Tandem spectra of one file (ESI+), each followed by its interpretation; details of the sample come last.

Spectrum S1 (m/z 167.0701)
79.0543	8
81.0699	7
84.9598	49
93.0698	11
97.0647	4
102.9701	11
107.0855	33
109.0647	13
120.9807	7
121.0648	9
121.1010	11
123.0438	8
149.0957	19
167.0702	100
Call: The ion is C9H11O3+. May be an in-source fragment. Retention time: 166 s.

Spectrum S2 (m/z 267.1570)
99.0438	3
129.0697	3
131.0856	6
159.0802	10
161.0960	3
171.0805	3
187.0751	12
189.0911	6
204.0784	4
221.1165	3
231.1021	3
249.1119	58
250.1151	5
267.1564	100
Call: Small ions: 99.0438 C5H7O2+. Retention time: 176 s.

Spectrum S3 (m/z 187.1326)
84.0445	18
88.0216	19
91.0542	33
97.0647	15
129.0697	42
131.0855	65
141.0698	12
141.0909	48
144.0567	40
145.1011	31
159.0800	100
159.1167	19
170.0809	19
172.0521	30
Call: The ion is C10H19O3+. A better scan would help confirm this. Retention time: 167 s.

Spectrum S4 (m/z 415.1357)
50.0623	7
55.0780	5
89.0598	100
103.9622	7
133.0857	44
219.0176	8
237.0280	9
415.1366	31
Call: Best ion formula, uncertain: C20H24NaO8+. Another ion of the same compound would help confirm this. Retention time: 156 s.
Fragment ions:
89.0598 = C4H9O2+
133.0857 = C6H13O3+
415.1366 = C20H24NaO8+ (precursor)

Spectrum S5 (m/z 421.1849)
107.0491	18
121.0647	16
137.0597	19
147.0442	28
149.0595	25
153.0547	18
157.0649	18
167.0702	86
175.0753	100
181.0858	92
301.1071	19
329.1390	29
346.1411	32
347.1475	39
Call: Likely formula C22H28O8 ([M+H]+, ion C22H29O8+). Retention time: 161 s.
Fragment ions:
107.0491 = C7H7O+
121.0647 = C8H9O+
137.0597 = C8H9O2+
147.0442 = C9H7O2+
149.0595 = C9H9O2+
153.0547 = C8H9O3+
157.0649 = C11H9O+
167.0702 = C9H11O3+
175.0753 = C11H11O2+
181.0858 = C10H13O3+
301.1071 = C17H17O5+
329.1390 = C19H21O5+ loss of C3H8O3
346.1411 = C19H22O6+•

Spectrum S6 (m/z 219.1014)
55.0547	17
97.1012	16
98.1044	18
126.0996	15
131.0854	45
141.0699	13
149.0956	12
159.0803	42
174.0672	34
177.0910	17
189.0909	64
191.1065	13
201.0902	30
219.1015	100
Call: The ion is C13H15O3+. A better scan would help confirm this. Retention time: 163 s.
Fragment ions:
55.0547 = C4H7+
131.0854 = C10H11+ loss of C3H4O3
141.0699 = C11H9+ loss of C2H6O3
149.0956 = C10H13O+ loss of C3H2O2
159.0803 = C11H11O+ loss of C2H4O2
174.0672 = C11H10O2+•
177.0910 = C11H13O2+ loss of C2H2O
189.0909 = C12H13O2+ loss of CH2O
191.1065 = C12H15O2+ loss of CO
201.0902 = C13H13O2+ loss of H2O
219.1015 = C13H15O3+ (precursor)

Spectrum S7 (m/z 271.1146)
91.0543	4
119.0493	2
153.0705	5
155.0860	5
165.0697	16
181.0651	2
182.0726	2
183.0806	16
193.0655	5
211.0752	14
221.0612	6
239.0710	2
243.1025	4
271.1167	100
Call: Likely calcium adduct ion: CaC11H23N2OS+. Retention time: 161 s.

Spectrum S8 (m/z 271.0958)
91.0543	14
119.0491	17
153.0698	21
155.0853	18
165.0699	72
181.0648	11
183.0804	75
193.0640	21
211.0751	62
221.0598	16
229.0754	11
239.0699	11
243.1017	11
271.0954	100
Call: Tentatively COc1cc(C=Cc2ccc(O)c(C=O)c2)ccc1O or a related isomer (C16H14O4, [M+H]+). Class: Stilbenes. Retention time: 158 s.
Candidates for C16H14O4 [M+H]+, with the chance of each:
COc1cc(C=Cc2ccc(O)c(C=O)c2)ccc1O 0.12
COc1cc(C=Cc2ccc(O)cc2)cc(C=O)c1O (in silico) 0.05
none of these 0.83
Fragment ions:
91.0543 = C7H7+
119.0491 = C8H7O+
153.0698 = C12H9+
155.0853 = C12H11+
165.0699 = C13H9+
181.0648 = C13H9O+ loss of C3H6O3
183.0804 = C13H11O+ loss of C3H4O3
193.0640 = C14H9O+ loss of C2H6O3
211.0751 = C14H11O2+ loss of C2H4O2
221.0598 = C15H9O2+ loss of CH6O2
239.0699 = C15H11O3+ loss of CH4O
243.1017 = C15H15O3+ loss of CO
271.0954 = C16H15O4+ (precursor)

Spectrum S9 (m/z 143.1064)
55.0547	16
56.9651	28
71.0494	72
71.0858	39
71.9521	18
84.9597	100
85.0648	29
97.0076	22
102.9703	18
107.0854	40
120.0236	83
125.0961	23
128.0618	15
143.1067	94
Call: The ion is C8H15O2+. Retention time: 162 s.

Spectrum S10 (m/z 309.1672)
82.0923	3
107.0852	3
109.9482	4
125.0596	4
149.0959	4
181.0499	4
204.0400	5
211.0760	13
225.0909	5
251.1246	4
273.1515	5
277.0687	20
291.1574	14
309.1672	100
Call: Best ion formula, uncertain: C15H26NaO5+. A better scan would help confirm this. Retention time: 168 s.

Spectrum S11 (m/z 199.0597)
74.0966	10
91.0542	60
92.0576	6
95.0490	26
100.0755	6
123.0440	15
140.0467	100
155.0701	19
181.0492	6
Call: Tentatively Syringic acid, COc1cc(C(=O)O)cc(OC)c1O (C9H10O5, [M+H]+). Class: Benzene and substituted derivatives. Retention time: 171 s.
Candidates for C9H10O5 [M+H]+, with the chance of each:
Syringic acid, COc1cc(C(=O)O)cc(OC)c1O 0.56
3-Hydroxy-4,5-dimethoxybenzoic acid, COc1cc(C(=O)O)cc(O)c1OC 0.05
none of these 0.39
Fragment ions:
91.0542 = C7H7+
95.0490 = C6H7O+
123.0440 = C7H7O2+ loss of C2H4O3
140.0467 = C7H8O3+•
155.0701 = C8H11O3+ loss of CO2
181.0492 = C9H9O4+ loss of H2O

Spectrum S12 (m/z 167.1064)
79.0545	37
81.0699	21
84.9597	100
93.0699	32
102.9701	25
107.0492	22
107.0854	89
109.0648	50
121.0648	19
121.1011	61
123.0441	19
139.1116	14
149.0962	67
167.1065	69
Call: The ion is C10H15O2+. Retention time: 161 s.
Fragment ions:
79.0545 = C6H7+ loss of C4H8O2
81.0699 = C6H9+ loss of C4H6O2
93.0699 = C7H9+ loss of C3H6O2
107.0492 = C7H7O+ loss of C3H8O
107.0854 = C8H11+ loss of C2H4O2
109.0648 = C7H9O+ loss of C3H6O
121.0648 = C8H9O+ loss of C2H6O
121.1011 = C9H13+ loss of CH2O2
123.0441 = C7H7O2+ loss of C3H8
139.1116 = C9H15O+ loss of CO
149.0962 = C10H13O+ loss of H2O
167.1065 = C10H15O2+ (precursor)

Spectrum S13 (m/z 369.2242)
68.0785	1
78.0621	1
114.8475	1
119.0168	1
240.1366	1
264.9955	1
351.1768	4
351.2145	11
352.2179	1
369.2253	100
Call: Best ion formula, uncertain: C18H34NaO6+. A better scan would help confirm this. Retention time: 157 s.
Fragment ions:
351.2145 = C18H32NaO5+ loss of H2O
369.2253 = C18H34NaO6+ (precursor)

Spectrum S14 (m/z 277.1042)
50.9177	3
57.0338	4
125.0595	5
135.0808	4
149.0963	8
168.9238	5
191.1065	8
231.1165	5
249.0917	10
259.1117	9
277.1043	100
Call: The ion is C13H18NaO5+. A better scan would help confirm this. Retention time: 166 s.

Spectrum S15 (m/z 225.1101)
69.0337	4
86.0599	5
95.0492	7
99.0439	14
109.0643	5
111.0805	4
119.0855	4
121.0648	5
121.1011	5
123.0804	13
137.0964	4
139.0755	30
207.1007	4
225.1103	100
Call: Mass differences fit H2O to 207.1007. Small ions: 123.0804 C8H11O+, 121.1011 C9H13+, 121.0648 C8H9O+, 111.0805 C7H11O+, 109.0643 C7H9O+, 99.0439 C5H7O2+, 86.0599 C4H8NO+, 69.0337 C4H5O+. Retention time: 155 s.

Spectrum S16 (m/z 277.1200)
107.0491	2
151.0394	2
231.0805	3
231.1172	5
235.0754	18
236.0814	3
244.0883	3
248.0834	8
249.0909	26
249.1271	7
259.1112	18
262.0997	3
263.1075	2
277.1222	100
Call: Small ions: 107.0491 C7H7O+. Retention time: 171 s.

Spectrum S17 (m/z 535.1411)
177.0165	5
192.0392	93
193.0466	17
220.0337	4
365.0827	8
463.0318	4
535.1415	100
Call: Tentatively COc1cc(C(=O)OCC2OC(Oc3c(OC)cc(O)cc3OC)C(O)C(O)C2O)cc(OC)c1O or a related isomer (C23H28O13, [M+Na]+). Class: Tannins. Retention time: 172 s.
Candidates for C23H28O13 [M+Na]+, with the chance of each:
COc1cc(C(=O)OCC2OC(Oc3c(OC)cc(O)cc3OC)C(O)C(O)C2O)cc(OC)c1O 0.19
COc1cc(C(=O)OCC2OC(Oc3cc(O)c(OC)c(OC)c3)C(O)C(O)C2O)cc(OC)c1O 0.09
COc1cc(OC2OC(COC(=O)c3cc(OC)c(O)c(OC)c3)C(O)C(O)C2O)cc(OC)c1O (in silico) 0.06
none of these 0.66
Fragment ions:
177.0165 = C7H6NaO4+
192.0392 = C8H9NaO4+•
193.0466 = C8H10NaO4+
535.1415 = C23H28NaO13+ (precursor)

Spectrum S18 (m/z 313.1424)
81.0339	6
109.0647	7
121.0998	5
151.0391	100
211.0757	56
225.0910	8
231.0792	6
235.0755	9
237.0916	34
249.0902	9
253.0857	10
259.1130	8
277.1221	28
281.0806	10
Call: Likely formula C19H20O4 ([M+H]+, ion C19H21O4+). Retention time: 174 s.
Fragment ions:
81.0339 = C5H5O+
109.0647 = C7H9O+
151.0391 = C8H7O3+
211.0757 = C14H11O2+
225.0910 = C15H13O2+ loss of C4H8O2
235.0755 = C16H11O2+ loss of C3H10O2
237.0916 = C16H13O2+ loss of C3H8O2
249.0902 = C17H13O2+ loss of C2H8O2
253.0857 = C16H13O3+ loss of C3H8O
277.1221 = C19H17O2+ loss of 2 H2O

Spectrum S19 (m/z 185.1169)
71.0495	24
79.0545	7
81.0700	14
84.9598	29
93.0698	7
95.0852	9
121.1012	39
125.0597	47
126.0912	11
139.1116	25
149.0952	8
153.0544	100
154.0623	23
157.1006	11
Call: Likely formula C10H16O3 ([M+H]+, ion C10H17O3+). Retention time: 161 s.

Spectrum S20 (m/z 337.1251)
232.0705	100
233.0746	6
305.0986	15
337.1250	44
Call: Likely formula C15H22O7 ([M+Na]+, ion C15H22NaO7+). Retention time: 167 s.
Candidates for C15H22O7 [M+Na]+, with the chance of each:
COc1cc(C=CCO)cc(OC)c1OC(CO)C(O)CO (in silico) 0.18
none of these 0.82
Fragment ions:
232.0705 = C11H13NaO4+•
305.0986 = C14H18NaO6+ loss of CH4O
337.1250 = C15H22NaO7+ (precursor)

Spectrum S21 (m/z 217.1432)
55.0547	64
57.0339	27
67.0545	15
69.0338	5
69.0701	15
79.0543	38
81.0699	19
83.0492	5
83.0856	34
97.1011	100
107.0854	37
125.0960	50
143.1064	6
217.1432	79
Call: Tentatively the lipid MG 8:0;O (C11H22O5, [M+H-H2O]+). Retention time: 163 s.
Fragment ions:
55.0547 = C4H7+
57.0339 = C3H5O+
67.0545 = C5H7+
69.0338 = C4H5O+
69.0701 = C5H9+
79.0543 = C6H7+
81.0699 = C6H9+
83.0492 = C5H7O+
83.0856 = C6H11+
97.1011 = C7H13+
107.0854 = C8H11+
125.0960 = C8H13O+ loss of C3H8O3
143.1064 = C8H15O2+ loss of C3H6O2
217.1432 = C11H21O4+ (precursor)

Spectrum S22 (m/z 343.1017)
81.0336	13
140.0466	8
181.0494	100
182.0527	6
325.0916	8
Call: Tentatively COc1cc(C(=O)OCC2OC(O)C(O)C(O)C2O)cc(OC)c1O or a related isomer (C15H20O10, [M+H-H2O]+). Class: Tannins. Retention time: 156 s.
Candidates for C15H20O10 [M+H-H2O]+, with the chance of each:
COc1cc(C(=O)OCC2OC(O)C(O)C(O)C2O)cc(OC)c1O 0.58
Benzoic acid + 1O, 2MeO, O-Hex, COc1cc(C(=O)OC2OC(CO)C(O)C(O)C2O)cc(OC)c1O 0.05
none of these 0.37
Fragment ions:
81.0336 = C5H5O+
181.0494 = C9H9O4+
325.0916 = C15H17O8+ loss of H2O

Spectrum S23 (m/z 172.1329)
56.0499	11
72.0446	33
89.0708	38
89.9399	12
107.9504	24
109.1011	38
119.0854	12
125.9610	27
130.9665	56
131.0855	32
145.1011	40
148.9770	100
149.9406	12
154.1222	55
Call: Best ion formula, uncertain: C9H18NO2+. Much of the strong signal is not assigned to this ion. Retention time: 159 s.

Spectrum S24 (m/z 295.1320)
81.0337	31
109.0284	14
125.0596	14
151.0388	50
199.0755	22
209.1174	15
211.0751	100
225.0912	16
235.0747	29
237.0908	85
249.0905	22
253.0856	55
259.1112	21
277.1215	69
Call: Likely formula C19H18O3 ([M+H]+, ion C19H19O3+). Retention time: 171 s.
Candidates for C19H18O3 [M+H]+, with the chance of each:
O=C1C=CCCc2ccc(O)c(c2)-c2cc(ccc2O)CC1 0.31
O=C1C=CCCCc2ccc(O)c(c2)-c2cc(ccc2O)C1 0.09
none of these 0.60
Fragment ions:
81.0337 = C5H5O+
109.0284 = C6H5O2+
125.0596 = C7H9O2+
151.0388 = C8H7O3+
199.0755 = C13H11O2+ loss of C6H8O
211.0751 = C14H11O2+ loss of C5H8O
225.0912 = C15H13O2+ loss of C4H6O
235.0747 = C16H11O2+ loss of C3H8O
237.0908 = C16H13O2+ loss of C3H6O
249.0905 = C17H13O2+ loss of C2H6O
253.0856 = C16H13O3+ loss of C3H6
259.1112 = C19H15O+ loss of 2 H2O
277.1215 = C19H17O2+ loss of H2O

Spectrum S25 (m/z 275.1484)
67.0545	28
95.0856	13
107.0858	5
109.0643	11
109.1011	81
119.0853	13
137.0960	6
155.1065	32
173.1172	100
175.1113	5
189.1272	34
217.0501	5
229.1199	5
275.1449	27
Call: Best ion formula, uncertain: C13H23O6+. Retention time: 174 s.
Fragment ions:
67.0545 = C5H7+
95.0856 = C7H11+
107.0858 = C8H11+
109.0643 = C7H9O+
109.1011 = C8H13+
119.0853 = C9H11+
137.0960 = C9H13O+
155.1065 = C9H15O2+
173.1172 = C9H17O3+
175.1113 = C12H15O+

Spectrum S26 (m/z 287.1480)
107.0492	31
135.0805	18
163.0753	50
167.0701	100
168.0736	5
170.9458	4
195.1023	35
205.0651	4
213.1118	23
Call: Tentatively COc1cc(CCCO)cc(OC)c1OC(CO)CO (C14H22O6, [M+H]+). Class: Benzene and substituted derivatives. Retention time: 150 s.
Candidates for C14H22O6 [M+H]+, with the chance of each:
COc1cc(CCCO)cc(OC)c1OC(CO)CO 0.67
none of these 0.33
Fragment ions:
107.0492 = C7H7O+
135.0805 = C9H11O+
167.0701 = C9H11O3+
195.1023 = C11H15O3+ loss of C3H8O3
213.1118 = C11H17O4+ loss of C3H6O2

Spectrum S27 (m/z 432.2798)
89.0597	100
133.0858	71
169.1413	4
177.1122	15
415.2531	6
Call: Likely Nonaethylene glycol, OCCOCCOCCOCCOCCOCCOCCOCCOCCO (C18H38O10, [M+NH4]+). Class: Organooxygen compounds. Retention time: 158 s.
Candidates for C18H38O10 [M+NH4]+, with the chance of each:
Nonaethylene glycol, OCCOCCOCCOCCOCCOCCOCCOCCOCCO 0.87
none of these 0.13
Fragment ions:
89.0597 = C4H9O2+
133.0858 = C6H13O3+
177.1122 = C8H17O4+
415.2531 = C18H39O10+ loss of NH3

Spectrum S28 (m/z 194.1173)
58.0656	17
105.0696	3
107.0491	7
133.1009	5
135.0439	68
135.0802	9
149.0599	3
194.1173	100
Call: Likely formula C11H16NO2 ([M]+, ion C11H16NO2+). Retention time: 157 s.
Candidates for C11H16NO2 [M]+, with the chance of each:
(4-carboxyphenyl)methyl-trimethylazanium, C[N+](C)(C)Cc1ccc(C(=O)O)cc1 0.51
(3-carboxyphenyl)methyl-trimethylazanium, C[N+](C)(C)Cc1cccc(C(=O)O)c1 0.06
none of these 0.43
Fragment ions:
58.0656 = C3H8N+
105.0696 = C8H9+ loss of C3H7NO2
107.0491 = C7H7O+ loss of C4H9NO
133.1009 = C10H13+ loss of CH3NO2
135.0439 = C8H7O2+ loss of C3H9N
135.0802 = C9H11O+ loss of C2H5NO
149.0599 = C9H9O2+ loss of C2H7N
194.1173 = C11H16NO2+ (precursor)

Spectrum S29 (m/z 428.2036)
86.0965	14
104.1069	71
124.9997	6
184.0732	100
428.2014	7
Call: Probably LPC 9:1;O2, C17H34NO9P, as [M+H]+. Retention time: 161 s.
Fragment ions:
86.0965 = C5H12N+
104.1069 = C5H14NO+
124.9997 = C2H6O4P+
184.0732 = C5H15NO4P+
428.2014 = C17H35NO9P+ (precursor)

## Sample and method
Organism or sample type: Homo sapiens
Instrument: Q Exactive
Preparation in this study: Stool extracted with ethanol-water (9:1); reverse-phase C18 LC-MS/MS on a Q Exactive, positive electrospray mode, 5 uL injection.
This injection: method: C18 reverse phase, positive mode, Q Exactive; time: visit 1; extract: ethanol-water (9:1); treatment: sleep restriction/sleep loss; material: stool
Study: ONR Primary - Stool
Tags: metabolomics, GNPS, Humans, Sleep
